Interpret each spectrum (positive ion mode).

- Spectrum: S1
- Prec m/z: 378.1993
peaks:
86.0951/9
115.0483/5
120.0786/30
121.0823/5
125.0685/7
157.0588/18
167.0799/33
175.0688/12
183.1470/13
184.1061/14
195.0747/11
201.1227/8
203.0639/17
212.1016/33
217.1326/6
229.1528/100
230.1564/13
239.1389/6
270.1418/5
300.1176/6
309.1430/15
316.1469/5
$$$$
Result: Reads as magnesium adduct ion (MgC18H30N2O5+). Estimated probability 0.60. RT = 229 s

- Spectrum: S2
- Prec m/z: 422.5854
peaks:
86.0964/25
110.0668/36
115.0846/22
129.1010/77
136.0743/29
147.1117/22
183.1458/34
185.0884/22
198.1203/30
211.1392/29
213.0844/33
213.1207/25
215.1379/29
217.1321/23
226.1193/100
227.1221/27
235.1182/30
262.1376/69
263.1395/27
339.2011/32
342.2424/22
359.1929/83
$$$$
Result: Small ions: 115.0846 C5H11N2O+, 86.0964 C5H12N+. Possible markers: 86.0964 (leucine or isoleucine immonium). RT = 233 s

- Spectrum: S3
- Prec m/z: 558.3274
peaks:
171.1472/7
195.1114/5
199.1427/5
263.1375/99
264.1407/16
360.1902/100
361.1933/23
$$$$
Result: [M+H]+ of C29H43N5O6; probably CC(C)C(N)C(=O)NC(C(=O)N1CCCC1C(=O)N1CCCC1C(=O)NC(Cc1ccccc1)C(=O)O)C(C)C or a near isomer. Likely class: Polypeptides. Estimated probability 0.79. RT = 244 s.
Annotated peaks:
  195.1114 C10H15N2O2+
  199.1427 C10H19N2O2+
  263.1375 C14H19N2O3+
  360.1902 C19H26N3O4+
Candidates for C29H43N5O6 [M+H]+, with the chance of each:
  79% CC(C)C(N)C(=O)NC(C(=O)N1CCCC1C(=O)N1CCCC1C(=O)NC(Cc1ccccc1)C(=O)O)C(C)C
  21% other

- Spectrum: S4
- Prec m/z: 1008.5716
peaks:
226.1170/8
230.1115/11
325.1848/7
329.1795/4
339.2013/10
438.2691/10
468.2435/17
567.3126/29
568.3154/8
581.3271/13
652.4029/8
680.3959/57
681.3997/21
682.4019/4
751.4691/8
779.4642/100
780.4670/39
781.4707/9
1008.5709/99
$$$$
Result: Tentatively CCC(C)C(NC(=O)C(CCC(=O)O)NC(=O)C(CC(C)C)NC(=O)C(CCC(N)=O)NC(=O)C1CCCN1C(=O)C(N)C(C)C)C(=O)NC(C(=O)N1CCCC1C(=O)NC(CC(N)=O)C(=O)O)C(C)C or a related isomer (C46H77N11O14, [M+H]+). Estimated probability 0.64. RT = 253 s.
Annotated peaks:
  226.1170 C10H16N3O3+
  1008.5709 C46H78N11O14+ (precursor)
Candidates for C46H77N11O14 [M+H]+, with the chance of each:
  64% CCC(C)C(NC(=O)C(CCC(=O)O)NC(=O)C(CC(C)C)NC(=O)C(CCC(N)=O)NC(=O)C1CCCN1C(=O)C(N)C(C)C)C(=O)NC(C(=O)N1CCCC1C(=O)NC(CC(N)=O)C(=O)O)C(C)C
  36% other

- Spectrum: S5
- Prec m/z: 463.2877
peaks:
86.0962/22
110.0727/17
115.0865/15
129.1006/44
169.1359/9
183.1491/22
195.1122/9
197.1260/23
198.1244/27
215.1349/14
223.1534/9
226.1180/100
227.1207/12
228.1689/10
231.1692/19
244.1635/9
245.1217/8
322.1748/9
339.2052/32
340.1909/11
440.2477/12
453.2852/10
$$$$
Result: Small ions: 115.0865 C5H11N2O+, 86.0962 C5H12N+. Possible markers: 86.0962 (leucine or isoleucine immonium). RT = 248 s

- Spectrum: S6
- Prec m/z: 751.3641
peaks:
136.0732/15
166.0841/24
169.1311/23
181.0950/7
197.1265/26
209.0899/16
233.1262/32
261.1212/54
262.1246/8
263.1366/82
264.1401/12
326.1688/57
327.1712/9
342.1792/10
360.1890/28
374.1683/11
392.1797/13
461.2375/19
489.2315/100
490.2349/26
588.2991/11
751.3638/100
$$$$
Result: [M+H]+ of C38H50N6O10; probably CC(C)C(NC(=O)C1CCCN1C(=O)C(N)Cc1ccc(O)cc1)C(=O)NC(CCC(=O)O)C(=O)N1CCCC1C(=O)NC(Cc1ccccc1)C(=O)O or a near isomer. Estimated probability 0.78. RT = 253 s.
Annotated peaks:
  197.1265 C10H17N2O2+
  209.0899 C10H13N2O3+
  233.1262 C13H17N2O2+
  261.1212 C14H17N2O3+
  263.1366 C14H19N2O3+
  326.1688 C15H24N3O5+
  342.1792 C19H24N3O3+
  392.1797 C19H26N3O6+
  751.3638 C38H51N6O10+ (precursor)
Candidates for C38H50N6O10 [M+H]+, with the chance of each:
  78% CC(C)C(NC(=O)C1CCCN1C(=O)C(N)Cc1ccc(O)cc1)C(=O)NC(CCC(=O)O)C(=O)N1CCCC1C(=O)NC(Cc1ccccc1)C(=O)O
  22% other

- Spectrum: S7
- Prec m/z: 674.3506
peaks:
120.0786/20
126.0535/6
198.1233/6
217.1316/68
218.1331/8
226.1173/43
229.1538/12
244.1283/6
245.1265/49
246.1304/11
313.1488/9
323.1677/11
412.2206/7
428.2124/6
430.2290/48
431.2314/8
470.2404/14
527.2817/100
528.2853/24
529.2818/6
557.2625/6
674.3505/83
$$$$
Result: [M+H]+ of C32H47N7O9; probably CC(C)C(NC(=O)C(CO)NC(=O)C(CCC(N)=O)NC(=O)C1CCCN1C(=O)C1CCCN1C(=O)C(N)Cc1ccccc1)C(=O)O or a near isomer. Estimated probability 0.74. RT = 234 s.
Annotated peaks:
  126.0535 C6H8NO2+
  198.1233 C9H16N3O2+
  217.1316 C13H17N2O+
  226.1173 C10H16N3O3+
  229.1538 C11H21N2O3+
  245.1265 C14H17N2O2+
  674.3505 C32H48N7O9+ (precursor)
Candidates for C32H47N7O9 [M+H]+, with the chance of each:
  74% CC(C)C(NC(=O)C(CO)NC(=O)C(CCC(N)=O)NC(=O)C1CCCN1C(=O)C1CCCN1C(=O)C(N)Cc1ccccc1)C(=O)O
  26% other

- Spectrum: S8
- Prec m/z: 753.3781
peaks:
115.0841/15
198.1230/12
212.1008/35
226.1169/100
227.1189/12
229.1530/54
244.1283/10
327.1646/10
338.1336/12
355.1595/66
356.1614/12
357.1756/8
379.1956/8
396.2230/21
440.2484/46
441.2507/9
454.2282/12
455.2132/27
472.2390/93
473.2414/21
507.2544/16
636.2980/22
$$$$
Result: Likely formula C33H52N8O12 ([M+H]+, ion C33H53N8O12+). Estimated probability 0.80. RT = 233 s.
Annotated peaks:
  198.1230 C9H16N3O2+
  212.1008 C9H14N3O3+
  226.1169 C10H16N3O3+
  229.1530 C11H21N2O3+

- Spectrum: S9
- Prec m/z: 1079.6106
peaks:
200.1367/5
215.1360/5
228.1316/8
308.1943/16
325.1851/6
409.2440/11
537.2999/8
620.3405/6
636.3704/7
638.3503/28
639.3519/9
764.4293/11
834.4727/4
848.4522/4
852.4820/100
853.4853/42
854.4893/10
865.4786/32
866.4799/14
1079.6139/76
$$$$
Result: Tentatively CCC(C)C(NC(=O)C(N)CC(N)=O)C(=O)N1CCCC1C(=O)N1CCCC1C(=O)NC(CC(C)C)C(=O)NC(C(=O)NC(CCC(N)=O)C(=O)NC(C(=O)N1CCCC1C(=O)NC(C(=O)O)C(C)C)C(C)O)C(C)O or a related isomer (C49H82N12O15, [M+H]+). Likely class: Polypeptides. Estimated probability 0.51. RT = 247 s.
Candidates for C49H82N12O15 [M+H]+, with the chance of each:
  34% CCC(C)C(NC(=O)C(N)CC(N)=O)C(=O)N1CCCC1C(=O)N1CCCC1C(=O)NC(CC(C)C)C(=O)NC(C(=O)NC(CCC(N)=O)C(=O)NC(C(=O)N1CCCC1C(=O)NC(C(=O)O)C(C)C)C(C)O)C(C)O
  3% CC(C)CC(NC(=O)C1CCCN1C(=O)C1CCCN1C(=O)C(CC(C)C)NC(=O)C(N)CC(N)=O)C(=O)NC(C(=O)NC(CCC(N)=O)C(=O)NC(C(=O)N1CCCC1C(=O)NC(C(=O)O)C(C)C)C(C)O)C(C)O (in silico)
  63% other

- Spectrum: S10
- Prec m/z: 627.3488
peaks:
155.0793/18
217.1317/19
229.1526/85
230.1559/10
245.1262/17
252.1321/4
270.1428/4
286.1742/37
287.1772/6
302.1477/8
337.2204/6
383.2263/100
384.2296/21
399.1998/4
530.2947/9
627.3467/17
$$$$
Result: [M+H]+ of C32H46N6O7; probably Isoleucine, L-prolyl-phenylalanyl-prolylglycyl-prolyl-, CCC(C)C(NC(=O)C1CCCN1C(=O)CNC(=O)C1CCCN1C(=O)C(Cc1ccccc1)NC(=O)C1CCCN1)C(=O)O or a near isomer. Likely class: Polypeptides. Estimated probability 0.71. RT = 250 s.
Annotated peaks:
  217.1317 C13H17N2O+
  229.1526 C11H21N2O3+
  245.1262 C14H17N2O2+
  252.1321 C12H18N3O3+
  270.1428 C12H20N3O4+
  286.1742 C13H24N3O4+
  302.1477 C16H20N3O3+
  530.2947 C27H40N5O6+
  627.3467 C32H47N6O7+ (precursor)
Candidates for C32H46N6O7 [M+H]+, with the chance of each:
  71% Isoleucine, L-prolyl-phenylalanyl-prolylglycyl-prolyl-, CCC(C)C(NC(=O)C1CCCN1C(=O)CNC(=O)C1CCCN1C(=O)C(Cc1ccccc1)NC(=O)C1CCCN1)C(=O)O
  3% CC(C)CC(NC(=O)C1CCCN1C(=O)CNC(=O)C1CCCN1C(=O)C(Cc1ccccc1)NC(=O)C1CCCN1)C(=O)O (in silico)
  26% other

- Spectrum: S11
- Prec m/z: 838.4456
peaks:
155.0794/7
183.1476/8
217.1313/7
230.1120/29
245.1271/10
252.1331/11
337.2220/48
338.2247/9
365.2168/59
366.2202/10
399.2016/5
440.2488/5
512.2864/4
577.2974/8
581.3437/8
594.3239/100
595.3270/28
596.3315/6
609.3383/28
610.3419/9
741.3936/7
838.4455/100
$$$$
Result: Tentatively CCC(C)C(NC(=O)C1CCCN1C(=O)CNC(=O)C1CCCN1C(=O)C(Cc1ccccc1)NC(=O)C1CCCN1)C(=O)N1CCCC1C(=O)NC(CC(N)=O)C(=O)O or a related isomer (C41H59N9O10, [M+H]+). Likely class: Peptidomimetics. Estimated probability 0.52. RT = 241 s.
Annotated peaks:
  183.1476 C10H19N2O+
  245.1271 C14H17N2O2+
  252.1331 C12H18N3O3+
  741.3936 C36H53N8O9+
  838.4455 C41H60N9O10+ (precursor)
Candidates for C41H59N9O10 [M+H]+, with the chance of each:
  52% CCC(C)C(NC(=O)C1CCCN1C(=O)CNC(=O)C1CCCN1C(=O)C(Cc1ccccc1)NC(=O)C1CCCN1)C(=O)N1CCCC1C(=O)NC(CC(N)=O)C(=O)O
  5% CC(C)CC(NC(=O)C1CCCN1C(=O)CNC(=O)C1CCCN1C(=O)C(Cc1ccccc1)NC(=O)C1CCCN1)C(=O)N1CCCC1C(=O)NC(CC(N)=O)C(=O)O (in silico)
  43% other

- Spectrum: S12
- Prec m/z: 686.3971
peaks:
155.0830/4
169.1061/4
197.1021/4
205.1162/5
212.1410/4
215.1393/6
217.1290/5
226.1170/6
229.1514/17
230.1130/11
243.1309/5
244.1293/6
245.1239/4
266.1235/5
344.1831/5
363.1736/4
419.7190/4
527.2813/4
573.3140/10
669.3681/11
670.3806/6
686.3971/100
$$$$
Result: Likely formula C33H51N9O7 ([M+H]+, ion C33H52N9O7+). Estimated probability 0.84. RT = 237 s.
Annotated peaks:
  212.1410 C15H18N+
  215.1393 C10H19N2O3+
  217.1290 C8H17N4O3+
  226.1170 C10H16N3O3+
  527.2813 C28H39N4O6+
  669.3681 C33H49N8O7+
Candidates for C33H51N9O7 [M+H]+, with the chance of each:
  46% CCC(C)C(NC(=O)C1CCCN1C(=O)C(Cc1ccccc1)NC(=O)C1CCCN1C(=O)CNC(=O)C(N)CCCNC(=N)N)C(=O)O
  54% other

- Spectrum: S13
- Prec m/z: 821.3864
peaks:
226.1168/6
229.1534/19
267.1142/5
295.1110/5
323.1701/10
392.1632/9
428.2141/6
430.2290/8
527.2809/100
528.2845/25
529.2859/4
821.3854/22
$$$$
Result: Likely formula C37H56N8O11S ([M+H]+, ion C37H57N8O11S+). Estimated probability 0.78. RT = 237 s.
Annotated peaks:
  226.1168 C10H16N3O3+
  229.1534 C11H21N2O3+
  821.3854 C37H57N8O11S+ (precursor)
Candidates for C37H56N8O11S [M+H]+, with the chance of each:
  14% CC(C)C(NC(=O)C(CO)NC(=O)C(CCC(N)=O)NC(=O)C1CCCN1C(=O)C1CCCN1C(=O)C(Cc1ccccc1)NC(=O)C(N)CCS(C)=O)C(=O)O (in silico)
  86% other

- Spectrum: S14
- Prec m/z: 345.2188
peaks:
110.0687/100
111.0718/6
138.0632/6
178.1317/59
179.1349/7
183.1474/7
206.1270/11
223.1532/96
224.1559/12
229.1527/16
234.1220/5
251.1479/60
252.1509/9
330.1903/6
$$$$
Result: Reads as magnesium adduct ion (MgC13H34N2O5Na+). Estimated probability 0.51. RT = 258 s

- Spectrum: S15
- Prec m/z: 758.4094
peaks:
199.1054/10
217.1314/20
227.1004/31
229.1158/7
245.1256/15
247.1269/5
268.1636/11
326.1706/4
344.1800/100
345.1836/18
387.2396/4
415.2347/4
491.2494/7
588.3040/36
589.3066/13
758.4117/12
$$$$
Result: Likely formula C37H55N7O10 ([M+H]+, ion C37H56N7O10+). Likely class: Carboxylic acids and derivatives. Estimated probability 0.88. RT = 255 s.
Annotated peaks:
  217.1314 C13H17N2O+
  227.1004 C10H15N2O4+
  268.1636 C13H22N3O3+
  758.4117 C37H56N7O10+ (precursor)
Candidates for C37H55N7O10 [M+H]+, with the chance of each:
  22% CC(NC(=O)C(N)C(C)C)C(=O)N1CCCC1C(=O)NC(Cc1ccccc1)C(=O)N1CCCC1C(=O)NC(CCC(=O)O)C(=O)NC(C(=O)O)C(C)C (in silico)
  78% other

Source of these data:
Organism or sample type: Staphylococcus aureus
Mass spectrometer: impact
Medium: CA-MHB
Strain: LAC
Method: positive polarity, MS2
Time: 1.5 h
Title: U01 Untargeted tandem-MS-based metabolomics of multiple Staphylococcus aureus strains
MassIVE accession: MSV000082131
